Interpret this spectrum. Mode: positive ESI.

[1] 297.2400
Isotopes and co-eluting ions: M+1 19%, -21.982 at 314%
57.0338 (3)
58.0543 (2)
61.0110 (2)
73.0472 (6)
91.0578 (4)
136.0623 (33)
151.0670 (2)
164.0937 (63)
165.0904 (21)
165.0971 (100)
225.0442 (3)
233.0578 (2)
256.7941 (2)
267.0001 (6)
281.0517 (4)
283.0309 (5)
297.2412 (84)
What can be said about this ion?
Ion formula C16H34NaO3+; adduct and structure open. Another ion of the same compound would help confirm this. Much of the strong signal is not assigned to this ion. It comes off at 5.6 min. Collision energy 35.

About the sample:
Sample origin: Vibrio cholerae
Instrument: Thermo Fusion Orbitrap
Method: rp pos
Material: bacterial cells
Strain: N16961 background
Sample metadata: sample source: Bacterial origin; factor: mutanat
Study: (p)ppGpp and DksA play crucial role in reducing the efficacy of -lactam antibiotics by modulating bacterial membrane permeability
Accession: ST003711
